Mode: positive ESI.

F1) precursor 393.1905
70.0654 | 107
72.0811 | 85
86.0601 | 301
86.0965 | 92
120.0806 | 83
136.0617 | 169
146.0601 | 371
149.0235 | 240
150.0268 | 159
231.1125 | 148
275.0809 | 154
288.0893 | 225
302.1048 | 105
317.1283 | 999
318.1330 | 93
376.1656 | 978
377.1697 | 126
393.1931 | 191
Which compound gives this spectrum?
Ion formula probably C22H25N4O3+. This scan alone may not settle the call. tR 1.3 min.
Ranked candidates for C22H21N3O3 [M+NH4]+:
  COc1ccc2[nH]c(C=C3C(=O)Nc4ccccc43)c(CCNC(C)=O)c2c1 (in silico): 0.11
  other: 0.89

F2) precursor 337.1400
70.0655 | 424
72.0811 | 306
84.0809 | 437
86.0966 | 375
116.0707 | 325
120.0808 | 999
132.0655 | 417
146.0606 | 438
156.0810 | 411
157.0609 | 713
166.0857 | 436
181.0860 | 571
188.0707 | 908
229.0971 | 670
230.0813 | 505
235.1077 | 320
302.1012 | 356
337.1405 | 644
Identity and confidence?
Main product ions: 188.0707 C11H10NO2+, 120.0808 C8H10N+. Ion formula probably C16H21N2O6+. tR 1.3 min.

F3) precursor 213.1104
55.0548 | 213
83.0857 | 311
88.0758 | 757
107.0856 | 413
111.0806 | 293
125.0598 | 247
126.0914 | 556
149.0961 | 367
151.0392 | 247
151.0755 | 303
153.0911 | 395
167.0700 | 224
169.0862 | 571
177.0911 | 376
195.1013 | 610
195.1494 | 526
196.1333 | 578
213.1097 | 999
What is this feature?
Losses from the precursor: H2O to 195.1013, C2H6O to 167.0700. Fragments with one fitting formula: 107.0856 C8H11+, 88.0758 C4H10NO+, 83.0857 C6H11+, 55.0548 C4H7+. tR 1.3 min.

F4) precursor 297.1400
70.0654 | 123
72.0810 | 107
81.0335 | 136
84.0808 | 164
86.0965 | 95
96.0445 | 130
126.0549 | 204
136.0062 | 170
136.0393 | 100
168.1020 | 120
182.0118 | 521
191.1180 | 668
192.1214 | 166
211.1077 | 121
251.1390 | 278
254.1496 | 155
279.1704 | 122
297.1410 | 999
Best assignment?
Ion formula probably C12H22N2NaO5+. This scan alone may not settle the call. tR 1.5 min.

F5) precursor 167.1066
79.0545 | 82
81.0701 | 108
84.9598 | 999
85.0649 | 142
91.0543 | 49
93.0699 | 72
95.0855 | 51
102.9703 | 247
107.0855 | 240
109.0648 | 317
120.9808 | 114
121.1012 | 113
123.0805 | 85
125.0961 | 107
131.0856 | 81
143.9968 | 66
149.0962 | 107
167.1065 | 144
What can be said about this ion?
Peaks explained: 109.0648 C7H9O+, 107.0855 C8H11+, 85.0649 C5H9O+. C10H15O2+; most likely C10H14O2 as [M+H]+. No structure assigned. tR 1.3 min.

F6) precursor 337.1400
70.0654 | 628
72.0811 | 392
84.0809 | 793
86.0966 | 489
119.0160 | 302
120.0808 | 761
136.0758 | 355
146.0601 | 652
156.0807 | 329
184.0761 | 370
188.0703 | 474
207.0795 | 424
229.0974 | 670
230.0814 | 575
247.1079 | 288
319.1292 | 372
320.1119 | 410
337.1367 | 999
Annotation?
Formula candidates: C16H21N2O6+, score 0.78. Top candidate: [M+H]+ of C16H20N2O6. If C16H21N2O6+: assigned ions: 229.0974 C13H13N2O2+, 146.0601 C9H8NO+, 120.0808 C8H10N+, 84.0809 C5H10N+. Losses from the precursor: H2O to 319.1292. tR 1.5 min.

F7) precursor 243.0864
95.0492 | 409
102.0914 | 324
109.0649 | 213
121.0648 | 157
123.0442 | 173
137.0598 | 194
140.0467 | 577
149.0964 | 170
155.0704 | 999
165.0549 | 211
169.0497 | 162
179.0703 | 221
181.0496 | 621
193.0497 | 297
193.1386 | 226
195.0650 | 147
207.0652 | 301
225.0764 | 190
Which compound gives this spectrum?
Losses from the precursor: H2O to 225.0764, 2 H2O to 207.0652, CH2O2 + H2O to 179.0703. tR 1.4 min.

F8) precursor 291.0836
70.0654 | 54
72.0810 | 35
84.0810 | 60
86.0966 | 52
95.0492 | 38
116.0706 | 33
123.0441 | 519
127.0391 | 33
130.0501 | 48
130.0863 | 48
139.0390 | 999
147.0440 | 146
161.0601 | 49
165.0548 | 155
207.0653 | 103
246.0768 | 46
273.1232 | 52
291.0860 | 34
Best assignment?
Main product ions: 165.0548 C9H9O3+, 139.0390 C7H7O3+, 123.0441 C7H7O2+. [M+H]+ of C15H14O6, probably epicatechin, Oc1cc(O)c2c(c1)OC(c1ccc(O)c(O)c1)C(O)C2. tR 1.4 min.
Ranked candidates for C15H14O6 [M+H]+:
  epicatechin, Oc1cc(O)c2c(c1)OC(c1ccc(O)c(O)c1)C(O)C2: 0.81
  other: 0.19

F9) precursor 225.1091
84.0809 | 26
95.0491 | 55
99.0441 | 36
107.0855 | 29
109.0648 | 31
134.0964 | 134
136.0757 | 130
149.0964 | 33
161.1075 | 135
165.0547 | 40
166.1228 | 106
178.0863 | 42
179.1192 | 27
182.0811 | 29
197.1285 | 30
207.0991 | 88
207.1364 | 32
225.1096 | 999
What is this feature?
Losses from the precursor: H2O to 207.0991. Fragments with one fitting formula: 134.0964 C9H12N+. tR 1.3 min.

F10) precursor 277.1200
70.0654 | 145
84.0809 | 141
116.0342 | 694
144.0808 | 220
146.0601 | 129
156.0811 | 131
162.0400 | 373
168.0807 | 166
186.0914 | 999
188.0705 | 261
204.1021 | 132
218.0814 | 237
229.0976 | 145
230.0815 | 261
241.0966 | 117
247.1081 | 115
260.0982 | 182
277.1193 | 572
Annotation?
C14H17N2O4+; most likely C14H16N2O4 as [M+H]+. No structure assigned. tR 1.5 min.

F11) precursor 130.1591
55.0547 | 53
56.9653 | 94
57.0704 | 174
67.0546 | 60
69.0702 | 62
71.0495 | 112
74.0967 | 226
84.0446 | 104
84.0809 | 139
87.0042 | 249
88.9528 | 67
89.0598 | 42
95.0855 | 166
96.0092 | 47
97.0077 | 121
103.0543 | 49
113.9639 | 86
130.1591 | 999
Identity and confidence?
Peaks explained: 74.0967 C4H12N+, 57.0704 C4H9+. Composition C8H20N+; not identified further. tR 1.3 min.

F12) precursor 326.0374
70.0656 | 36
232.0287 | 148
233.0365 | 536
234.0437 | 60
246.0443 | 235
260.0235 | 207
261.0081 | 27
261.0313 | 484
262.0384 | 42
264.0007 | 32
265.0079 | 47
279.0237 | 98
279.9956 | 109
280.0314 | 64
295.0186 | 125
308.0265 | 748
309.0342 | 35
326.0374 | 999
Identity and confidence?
Main product ions: 308.0265 C11H10N5O2S2+, 246.0443 C10H8N5OS+. [M+H]+ of C11H11N5O3S2, probably Urothion, CSc1c(C(O)CO)sc2nc3nc(N)[nH]c(=O)c3nc12. tR 1.5 min.
Ranked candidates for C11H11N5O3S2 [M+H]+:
  Urothion, CSc1c(C(O)CO)sc2nc3nc(N)[nH]c(=O)c3nc12: 0.77
  other: 0.23

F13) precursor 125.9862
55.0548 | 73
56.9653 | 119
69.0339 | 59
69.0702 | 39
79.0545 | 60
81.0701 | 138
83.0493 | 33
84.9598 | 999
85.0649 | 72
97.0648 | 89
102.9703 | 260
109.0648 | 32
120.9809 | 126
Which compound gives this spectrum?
Probably not a sample metabolite as such: calcium adduct ion, CaC3H4NO2+. tR 1.5 min.

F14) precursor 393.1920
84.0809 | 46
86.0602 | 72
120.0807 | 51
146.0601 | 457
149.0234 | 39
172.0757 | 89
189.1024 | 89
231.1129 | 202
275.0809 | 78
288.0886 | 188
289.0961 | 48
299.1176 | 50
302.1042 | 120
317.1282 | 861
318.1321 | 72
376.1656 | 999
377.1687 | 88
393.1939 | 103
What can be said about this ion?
Fragment formulas: 376.1656 C22H22N3O3+, 317.1282 C20H17N2O2+. Ion formula probably C22H25N4O3+. tR 1.5 min.
Ranked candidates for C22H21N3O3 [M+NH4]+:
  COc1ccc2[nH]c(C=C3C(=O)Nc4ccccc43)c(CCNC(C)=O)c2c1 (in silico): 0.17
  other: 0.83

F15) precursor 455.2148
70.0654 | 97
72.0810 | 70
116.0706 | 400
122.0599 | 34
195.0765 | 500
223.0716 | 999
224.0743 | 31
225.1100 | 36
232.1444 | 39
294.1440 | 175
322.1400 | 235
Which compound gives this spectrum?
Ion formula probably C20H31N4O8+. This spectrum alone may not be enough to confirm it. tR 1.3 min.

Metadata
Organism: Homo sapiens
Instrument: Q Exactive
Clinical group: healthy
Method: C18 positive ESI, Q Exactive
Extract: ethanol-water (9:1)
Material: feces
Project: Amerindians UrbanizationGradient
MassIVE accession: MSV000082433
